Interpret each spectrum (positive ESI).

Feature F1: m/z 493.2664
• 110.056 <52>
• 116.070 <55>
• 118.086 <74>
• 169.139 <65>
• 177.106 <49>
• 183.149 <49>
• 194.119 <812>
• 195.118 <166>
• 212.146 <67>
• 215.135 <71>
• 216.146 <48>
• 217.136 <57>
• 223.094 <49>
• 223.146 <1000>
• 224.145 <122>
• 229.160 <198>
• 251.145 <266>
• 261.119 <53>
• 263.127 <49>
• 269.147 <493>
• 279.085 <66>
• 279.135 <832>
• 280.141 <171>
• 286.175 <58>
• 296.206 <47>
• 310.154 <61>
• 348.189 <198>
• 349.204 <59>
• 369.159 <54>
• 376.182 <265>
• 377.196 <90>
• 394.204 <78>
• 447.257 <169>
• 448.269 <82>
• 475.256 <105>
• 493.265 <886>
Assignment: Ion C24H37N4O7+, likely [M+H]+ of C24H36N4O7; structure open. A better scan would help confirm this. Estimated probability 0.80. It comes off at 239 s.
Annotated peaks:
116.070 = C5H10NO2+
118.086 = C5H12NO2+
183.149 = C10H19N2O+
194.119 = C11H16NO2+
195.118 = C15H15+
217.136 = C13H17N2O+
224.145 = C16H18N+
229.160 = C16H21O+
251.145 = C18H19O+
261.119 = C9H17N4O5+
279.085 = C14H15O6+
279.135 = C14H19N2O4+
286.175 = C13H24N3O4+
296.206 = C13H30NO6+
348.189 = C18H26N3O4+
376.182 = C19H26N3O5+
447.257 = C23H35N4O5+
475.256 = C24H35N4O6+
493.265 = C24H37N4O7+ (precursor)

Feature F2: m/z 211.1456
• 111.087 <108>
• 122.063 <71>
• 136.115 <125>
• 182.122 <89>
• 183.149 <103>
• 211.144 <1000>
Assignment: Ion formula probably C11H19N2O2+. A better scan would help confirm this. It comes off at 243 s.

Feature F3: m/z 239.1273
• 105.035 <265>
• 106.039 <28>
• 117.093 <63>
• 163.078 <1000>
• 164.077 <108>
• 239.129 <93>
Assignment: The ion is C13H19O4+. A better scan would help confirm this. Much of the strong signal is not assigned to this ion. It comes off at 243 s.

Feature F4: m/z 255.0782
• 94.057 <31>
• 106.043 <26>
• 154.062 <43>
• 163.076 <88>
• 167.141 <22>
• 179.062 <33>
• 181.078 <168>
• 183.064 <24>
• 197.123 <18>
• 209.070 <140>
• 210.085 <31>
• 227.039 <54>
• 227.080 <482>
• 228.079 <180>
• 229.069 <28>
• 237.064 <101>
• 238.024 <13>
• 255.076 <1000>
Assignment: Ion C14H11N2O3+, likely [M+H]+ of C14H10N2O3; structure open. A better scan would help confirm this. Estimated probability 0.91. It comes off at 243 s.
Possible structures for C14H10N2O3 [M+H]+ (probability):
9H-Pyrido(3,4-b)indole-3-carboxylic acid, 1-acetyl-, CC(=O)c1nc(C(=O)O)cc2c1[nH]c1ccccc12 (13%)
O=C(O)c1cc2c([nH]c3ccccc32)c(C=CO)n1 (in silico) (4%)
5-methyl-4-oxo-1H-1,10-phenanthroline-2-carboxylic acid, Cc1cc2cccnc2c2[nH]c(C(=O)O)cc(=O)c12 (3%)
other (80%)
Annotated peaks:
179.062 = C12H7N2+
209.070 = C13H9N2O+
227.080 = C13H11N2O2+
237.064 = C14H9N2O2+
255.076 = C14H11N2O3+ (precursor)

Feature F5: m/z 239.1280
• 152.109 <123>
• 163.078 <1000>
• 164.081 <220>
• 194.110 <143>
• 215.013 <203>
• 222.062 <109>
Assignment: The ion is C13H19O4+. A better scan would help confirm this. Much of the strong signal is not assigned to this ion. It comes off at 244 s.

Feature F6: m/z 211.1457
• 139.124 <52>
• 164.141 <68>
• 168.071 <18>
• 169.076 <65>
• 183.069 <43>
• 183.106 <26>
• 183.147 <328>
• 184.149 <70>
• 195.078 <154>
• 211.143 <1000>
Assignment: Ion formula probably C11H19N2O2+. A better scan would help confirm this. It comes off at 244 s.

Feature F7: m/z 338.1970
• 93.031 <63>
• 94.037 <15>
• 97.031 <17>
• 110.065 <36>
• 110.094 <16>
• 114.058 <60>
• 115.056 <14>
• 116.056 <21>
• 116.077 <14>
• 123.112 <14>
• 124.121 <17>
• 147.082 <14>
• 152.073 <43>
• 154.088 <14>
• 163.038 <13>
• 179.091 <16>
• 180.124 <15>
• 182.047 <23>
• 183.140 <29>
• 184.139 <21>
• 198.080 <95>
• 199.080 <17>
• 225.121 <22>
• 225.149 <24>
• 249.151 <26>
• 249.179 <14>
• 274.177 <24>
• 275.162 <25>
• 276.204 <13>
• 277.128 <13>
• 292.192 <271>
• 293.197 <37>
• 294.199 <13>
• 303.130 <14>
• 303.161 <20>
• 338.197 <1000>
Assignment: Ion formula probably C18H28NO5+. A better scan would help confirm this. It comes off at 246 s.

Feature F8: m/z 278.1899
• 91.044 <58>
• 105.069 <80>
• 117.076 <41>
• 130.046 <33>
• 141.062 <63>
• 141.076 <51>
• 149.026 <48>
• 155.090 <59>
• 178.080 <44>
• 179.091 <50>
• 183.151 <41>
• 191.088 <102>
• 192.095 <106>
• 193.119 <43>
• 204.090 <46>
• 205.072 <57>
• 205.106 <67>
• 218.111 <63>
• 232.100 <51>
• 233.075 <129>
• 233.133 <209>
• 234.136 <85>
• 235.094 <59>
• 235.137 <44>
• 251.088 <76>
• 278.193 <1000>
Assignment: The ion is C20H24N+. It comes off at 248 s.

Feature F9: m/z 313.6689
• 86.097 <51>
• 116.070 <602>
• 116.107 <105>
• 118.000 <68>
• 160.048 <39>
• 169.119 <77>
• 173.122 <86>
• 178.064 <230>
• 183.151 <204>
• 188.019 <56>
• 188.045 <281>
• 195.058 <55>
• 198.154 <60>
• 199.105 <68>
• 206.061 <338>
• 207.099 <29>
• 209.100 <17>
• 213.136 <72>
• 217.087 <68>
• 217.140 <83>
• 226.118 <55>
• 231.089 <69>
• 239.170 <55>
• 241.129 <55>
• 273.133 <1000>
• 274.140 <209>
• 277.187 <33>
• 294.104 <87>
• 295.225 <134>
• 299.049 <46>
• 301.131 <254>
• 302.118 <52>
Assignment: Small ions: 86.097 C5H12N+. It comes off at 250 s.

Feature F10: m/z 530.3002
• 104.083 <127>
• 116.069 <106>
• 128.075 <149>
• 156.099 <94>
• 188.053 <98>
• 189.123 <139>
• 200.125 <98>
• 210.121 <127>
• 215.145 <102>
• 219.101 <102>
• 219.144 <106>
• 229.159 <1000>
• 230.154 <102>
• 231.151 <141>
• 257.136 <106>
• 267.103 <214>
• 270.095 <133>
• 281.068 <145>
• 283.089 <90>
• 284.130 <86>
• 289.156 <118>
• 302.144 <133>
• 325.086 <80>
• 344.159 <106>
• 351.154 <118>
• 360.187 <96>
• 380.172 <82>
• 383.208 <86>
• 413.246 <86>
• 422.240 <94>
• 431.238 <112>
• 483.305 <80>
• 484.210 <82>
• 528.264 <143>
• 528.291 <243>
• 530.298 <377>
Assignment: Small ions: 116.069 C5H10NO2+, 104.083 C3H10N3O+. It comes off at 254 s.

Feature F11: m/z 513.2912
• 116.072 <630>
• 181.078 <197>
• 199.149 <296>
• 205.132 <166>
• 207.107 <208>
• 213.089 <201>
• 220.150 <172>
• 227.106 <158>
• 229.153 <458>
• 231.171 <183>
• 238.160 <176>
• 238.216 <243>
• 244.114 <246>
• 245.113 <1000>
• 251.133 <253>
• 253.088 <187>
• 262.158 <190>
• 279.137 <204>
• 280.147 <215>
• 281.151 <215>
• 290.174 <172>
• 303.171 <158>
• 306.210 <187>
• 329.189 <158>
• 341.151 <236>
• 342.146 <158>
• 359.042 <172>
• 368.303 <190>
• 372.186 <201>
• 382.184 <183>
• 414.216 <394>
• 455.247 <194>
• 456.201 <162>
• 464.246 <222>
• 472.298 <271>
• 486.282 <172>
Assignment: Precursor loses HCN to 486.282. Small ions: 116.072 C5H10NO2+. It comes off at 254 s.

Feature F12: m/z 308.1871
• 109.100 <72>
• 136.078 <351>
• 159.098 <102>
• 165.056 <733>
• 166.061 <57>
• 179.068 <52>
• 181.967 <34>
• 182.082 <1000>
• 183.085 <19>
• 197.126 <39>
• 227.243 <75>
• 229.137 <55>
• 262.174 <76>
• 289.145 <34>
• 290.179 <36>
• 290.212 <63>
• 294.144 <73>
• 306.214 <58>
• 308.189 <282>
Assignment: Ion C17H26NO4+, likely [M+H]+ of C17H25NO4; structure open. A better scan would help confirm this. Estimated probability 0.82. It comes off at 256 s.
Possible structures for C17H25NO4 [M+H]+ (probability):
Tyr-C8:0, CCCCCCCC(=O)NC(Cc1ccc(O)cc1)C(=O)O (11%)
other (89%)
Annotated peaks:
109.100 = C8H13+
165.056 = C9H9O3+
182.082 = C9H12NO3+

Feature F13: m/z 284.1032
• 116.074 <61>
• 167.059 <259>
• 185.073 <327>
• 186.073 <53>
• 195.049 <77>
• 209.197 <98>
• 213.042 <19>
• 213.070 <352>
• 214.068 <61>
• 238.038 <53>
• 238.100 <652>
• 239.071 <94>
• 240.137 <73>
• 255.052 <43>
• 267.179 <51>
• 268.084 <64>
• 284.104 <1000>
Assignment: Ion formula probably C15H14N3O3+. A better scan would help confirm this. It comes off at 257 s.

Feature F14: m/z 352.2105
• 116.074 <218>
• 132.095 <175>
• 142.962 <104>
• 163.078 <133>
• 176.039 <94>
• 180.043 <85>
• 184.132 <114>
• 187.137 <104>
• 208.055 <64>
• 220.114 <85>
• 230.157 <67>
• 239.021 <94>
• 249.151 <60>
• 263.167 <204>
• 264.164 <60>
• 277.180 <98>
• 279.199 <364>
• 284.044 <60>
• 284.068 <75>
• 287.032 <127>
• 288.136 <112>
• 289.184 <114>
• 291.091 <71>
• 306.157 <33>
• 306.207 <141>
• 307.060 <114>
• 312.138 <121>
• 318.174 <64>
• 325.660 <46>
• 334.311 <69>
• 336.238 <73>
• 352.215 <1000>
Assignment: Precursor loses CH2O2 to 306.207, C2H5NO2 to 277.180. It comes off at 258 s.

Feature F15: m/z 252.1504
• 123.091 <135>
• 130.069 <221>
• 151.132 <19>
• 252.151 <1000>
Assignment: The ion is C16H18N3+. A better scan would help confirm this. It comes off at 263 s.

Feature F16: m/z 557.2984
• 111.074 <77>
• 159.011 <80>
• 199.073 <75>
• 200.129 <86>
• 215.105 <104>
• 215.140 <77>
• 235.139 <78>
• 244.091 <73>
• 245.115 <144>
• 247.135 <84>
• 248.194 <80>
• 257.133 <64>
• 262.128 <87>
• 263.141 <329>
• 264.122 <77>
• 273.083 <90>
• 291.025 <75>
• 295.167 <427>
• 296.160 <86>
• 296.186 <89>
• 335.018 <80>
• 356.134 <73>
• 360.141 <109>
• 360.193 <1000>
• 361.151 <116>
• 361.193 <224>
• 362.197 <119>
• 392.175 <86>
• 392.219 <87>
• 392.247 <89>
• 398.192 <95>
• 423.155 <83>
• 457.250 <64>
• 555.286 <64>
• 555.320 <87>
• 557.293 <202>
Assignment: Ion C29H41N4O7+, likely [M+H]+ of C29H40N4O7; structure open. A better scan would help confirm this. Estimated probability 0.72. It comes off at 271 s.
Annotated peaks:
200.129 = C10H18NO3+
215.140 = C10H19N2O3+
235.139 = C8H19N4O4+
244.091 = C9H14N3O5+
248.194 = C11H26N3O3+
262.128 = C11H20NO6+
273.083 = C9H13N4O6+
291.025 = C12H7N2O7+
296.160 = C14H22N3O4+
296.186 = C16H26NO4+
360.141 = C19H22NO6+
361.151 = C17H21N4O5+

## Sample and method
Organism: Staphylococcus capitis
Mass spectrometer: maXis
Preparation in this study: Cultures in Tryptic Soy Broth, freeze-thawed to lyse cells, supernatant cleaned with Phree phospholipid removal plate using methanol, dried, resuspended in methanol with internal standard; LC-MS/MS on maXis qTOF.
Extract: methanol
Setting: healthy human skin isolate
Material: bacterial culture supernatant extract
Medium: Tryptic Soy Broth
Title: Staphylococcus healthy skin isolates
Accession: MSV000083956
